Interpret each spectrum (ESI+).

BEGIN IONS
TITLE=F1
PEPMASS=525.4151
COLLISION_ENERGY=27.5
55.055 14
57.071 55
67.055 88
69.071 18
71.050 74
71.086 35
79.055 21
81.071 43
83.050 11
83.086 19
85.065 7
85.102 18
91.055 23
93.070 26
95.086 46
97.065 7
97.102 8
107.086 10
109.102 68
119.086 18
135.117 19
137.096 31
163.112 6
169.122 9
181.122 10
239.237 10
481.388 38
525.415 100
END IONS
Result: Fragments with one fitting formula: 169.122 C10H17O2+, 163.112 C11H15O+, 137.096 C9H13O+, 135.117 C10H15+, 119.086 C9H11+, 109.102 C8H13+, 107.086 C8H11+, 97.102 C7H13+, 97.065 C6H9O+, 95.086 C7H11+, 93.070 C7H9+, 91.055 C7H7+, 85.102 C6H13+, 85.065 C5H9O+, 83.086 C6H11+, 83.050 C5H7O+, 81.071 C6H9+. Commonly read as 91.055 (benzyl or tropylium), though other structures fit.

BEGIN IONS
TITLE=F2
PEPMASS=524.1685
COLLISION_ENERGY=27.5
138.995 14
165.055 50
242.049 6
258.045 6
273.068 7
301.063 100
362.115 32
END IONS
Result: Ranked ion formulas (unconfirmed): C24H31NO10P+, score 0.12.

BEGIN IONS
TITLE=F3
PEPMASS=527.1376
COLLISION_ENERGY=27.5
70.066 2
85.029 4 C4H5O2+
185.042 3 C6H10NaO5+
203.032 6 C9H8NaO4+
221.030 3 C7H9O8+
365.084 37 C15H18NaO9+
527.137 100 C21H28NaO14+ (precursor)
END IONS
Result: Tentatively O=C(C=Cc1ccc(OC2OC(CO)C(O)C(O)C2O)c(O)c1)OC1OC(CO)C(O)C(O)C1O or a related isomer (C21H28O14, [M+Na]+). Estimated probability 0.51.

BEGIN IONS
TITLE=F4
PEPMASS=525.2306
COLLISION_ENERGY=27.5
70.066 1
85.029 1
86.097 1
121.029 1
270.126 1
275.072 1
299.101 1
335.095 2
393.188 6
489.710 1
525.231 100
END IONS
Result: Fragments with one fitting formula: 86.097 C5H12N+, 70.066 C4H8N+.

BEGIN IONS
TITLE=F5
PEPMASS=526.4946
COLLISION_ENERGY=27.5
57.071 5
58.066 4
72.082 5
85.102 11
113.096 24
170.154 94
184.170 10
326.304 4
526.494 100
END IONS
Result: Fragments with one fitting formula: 170.154 C10H20NO+, 113.096 C7H13O+, 85.102 C6H13+. Ranked ion formulas (unconfirmed): C31H64N3O3+, score 0.24.

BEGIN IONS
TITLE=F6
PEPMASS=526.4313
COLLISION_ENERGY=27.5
57.071 68 C4H9+
67.055 8 C5H7+
69.071 11 C5H9+
71.086 58 C5H11+
73.065 6 C4H9O+
81.070 4 C6H9+
83.086 6 C6H11+
85.102 36 C6H13+
86.097 5
89.060 100
97.102 7 C7H13+
99.117 5 C7H15+
111.117 5 C8H15+
113.096 5 C7H13O+
113.133 7 C8H17+
117.092 5 C6H13O2+
125.133 4 C9H17+
130.086 5
133.086 67
156.139 18 C9H18NO+
170.153 15 C10H20NO+
172.133 7 C9H18NO2+
177.112 29
184.169 7 C11H22NO+
239.149 5 C10H23O6+
283.175 4 C12H27O7+
327.202 20 C14H31O8+
509.406 20 C27H57O8+
END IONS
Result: Tentatively CCCCCCCCCCCCCOCCOCCOCCOCCOCCOCCOCCO or a related isomer (C27H56O8, [M+NH4]+). Estimated probability 0.66.
Structure candidates for C27H56O8 [M+NH4]+, most likely first: CCCCCCCCCCCCCOCCOCCOCCOCCOCCOCCOCCO 0.66 | CC(C)CCCCCCCCCCOCCOCCOCCOCCOCCOCCOCCO 0.04 | something else 0.30

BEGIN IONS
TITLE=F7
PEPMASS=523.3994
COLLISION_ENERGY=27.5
55.055 13 C4H7+
57.071 36 C4H9+
67.055 23 C5H7+
69.071 10 C5H9+
71.086 26 C5H11+
79.055 13 C6H7+
81.034 33 C5H5O+
81.071 32 C6H9+
83.086 21 C6H11+
85.029 14 C4H5O2+
85.102 11 C6H13+
91.055 14 C7H7+
93.071 10 C7H9+
95.050 14 C6H7O+
95.086 26 C7H11+
97.102 8 C7H13+
105.070 10 C8H9+
109.102 11 C8H13+
119.086 10 C9H11+
123.117 8 C9H15+
147.117 9 C11H15+
157.102 8 C12H13+
193.122 35 C12H17O2+
211.133 37 C12H19O3+
239.238 8 C16H31O+
267.159 9
313.274 9 C19H37O3+
523.399 100 C31H55O6+ (precursor)
END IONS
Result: Best ion formula, uncertain: C31H55O6+. Estimated probability 0.81.

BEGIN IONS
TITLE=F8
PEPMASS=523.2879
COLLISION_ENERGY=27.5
67.055 5 C5H7+
79.055 6 C6H7+
81.071 4 C6H9+
95.086 4 C7H11+
361.235 100 C20H34NaO4+
523.288 91 C26H44NaO9+ (precursor)
END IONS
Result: C26H44NaO9+; most likely C26H44O9 as [M+Na]+. No structure assigned. Estimated probability 0.75.

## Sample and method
Source given for the study: Hydrangea macrophylla
MS platform: Q Exactive
Project: Reference metabolome of Hydrangea macrophylla, several tissues, redundant spectra removed
